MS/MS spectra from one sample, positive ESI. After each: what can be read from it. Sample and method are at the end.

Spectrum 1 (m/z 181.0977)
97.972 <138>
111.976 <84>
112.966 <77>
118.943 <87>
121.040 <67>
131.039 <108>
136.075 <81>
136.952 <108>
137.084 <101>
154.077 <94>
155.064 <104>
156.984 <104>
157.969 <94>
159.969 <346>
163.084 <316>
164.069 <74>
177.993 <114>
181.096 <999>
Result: Ion formula probably C9H13N2O2+. This scan alone may not settle the call. RT 0.6 min.

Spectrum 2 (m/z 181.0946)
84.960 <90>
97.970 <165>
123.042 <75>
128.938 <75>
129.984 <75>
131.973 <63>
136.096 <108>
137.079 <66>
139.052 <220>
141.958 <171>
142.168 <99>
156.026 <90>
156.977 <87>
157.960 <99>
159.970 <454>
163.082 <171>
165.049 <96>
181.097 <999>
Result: Small ions: 136.096 C5H14NO3+. No formula scored well. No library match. RT 0.6 min.

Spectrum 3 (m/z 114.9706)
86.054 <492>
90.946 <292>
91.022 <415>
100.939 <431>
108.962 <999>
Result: Reads as inorganic or metal-containing ion. RT 1.6 min.

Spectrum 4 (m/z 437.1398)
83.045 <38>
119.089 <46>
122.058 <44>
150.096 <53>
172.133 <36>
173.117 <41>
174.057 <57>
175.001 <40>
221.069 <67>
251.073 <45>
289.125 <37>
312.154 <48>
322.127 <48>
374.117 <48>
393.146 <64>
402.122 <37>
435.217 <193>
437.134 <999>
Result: Small ions: 173.117 C9H17O3+. No formula scored well. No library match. RT 2.6 min.

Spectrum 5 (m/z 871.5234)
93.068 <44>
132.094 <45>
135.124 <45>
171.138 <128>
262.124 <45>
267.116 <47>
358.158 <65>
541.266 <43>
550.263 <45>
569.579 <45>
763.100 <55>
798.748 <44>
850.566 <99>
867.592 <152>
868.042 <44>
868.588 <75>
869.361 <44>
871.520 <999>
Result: Ion formula probably C40H80NaO18+. Another ion of the same compound would help confirm this. RT 5.1 min.

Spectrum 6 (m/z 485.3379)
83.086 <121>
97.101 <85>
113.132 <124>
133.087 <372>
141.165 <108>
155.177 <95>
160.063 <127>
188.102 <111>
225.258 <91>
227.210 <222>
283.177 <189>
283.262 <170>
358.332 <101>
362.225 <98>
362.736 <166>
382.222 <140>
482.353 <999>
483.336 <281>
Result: Small ions: 113.132 C8H17+, 97.101 C7H13+, 83.086 C6H11+. No formula scored well. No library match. RT 7.7 min.

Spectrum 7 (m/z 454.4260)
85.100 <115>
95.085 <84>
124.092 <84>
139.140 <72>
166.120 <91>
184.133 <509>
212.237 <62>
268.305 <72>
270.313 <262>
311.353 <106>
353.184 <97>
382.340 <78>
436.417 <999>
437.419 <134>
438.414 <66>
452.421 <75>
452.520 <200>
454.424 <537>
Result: The ion is C28H56NO3+. This scan alone may not settle the call. RT 8.3 min.

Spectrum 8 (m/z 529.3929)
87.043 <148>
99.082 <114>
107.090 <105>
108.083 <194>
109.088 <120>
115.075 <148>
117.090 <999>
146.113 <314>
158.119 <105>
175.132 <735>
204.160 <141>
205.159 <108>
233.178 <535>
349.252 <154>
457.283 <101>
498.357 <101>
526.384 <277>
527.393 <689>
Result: Small ions: 115.075 C6H11O2+, 87.043 C4H7O2+. No formula scored well. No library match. RT 8.6 min.

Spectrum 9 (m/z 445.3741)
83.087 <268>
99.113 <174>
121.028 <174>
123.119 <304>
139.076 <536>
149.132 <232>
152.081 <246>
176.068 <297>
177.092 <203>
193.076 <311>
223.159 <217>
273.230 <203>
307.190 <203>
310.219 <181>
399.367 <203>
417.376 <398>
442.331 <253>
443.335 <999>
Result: Neutral losses: CH2O2 to 399.367. Small ions: 152.081 C7H10N3O+, 149.132 C11H17+. No formula scored well. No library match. RT 9.2 min.

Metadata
Source: Homo sapiens
Instrument: maXis impact HD
Study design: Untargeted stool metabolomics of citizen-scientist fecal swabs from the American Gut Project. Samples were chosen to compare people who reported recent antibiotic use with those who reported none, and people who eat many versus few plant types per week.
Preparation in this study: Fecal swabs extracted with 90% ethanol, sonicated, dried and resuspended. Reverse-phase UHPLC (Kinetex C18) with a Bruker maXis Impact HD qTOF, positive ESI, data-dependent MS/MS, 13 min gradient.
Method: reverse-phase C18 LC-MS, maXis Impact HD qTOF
Material: stool (fecal swab)
Extract: 90% ethanol-water
Data set: American Gut Phase 1 - Metabolomics
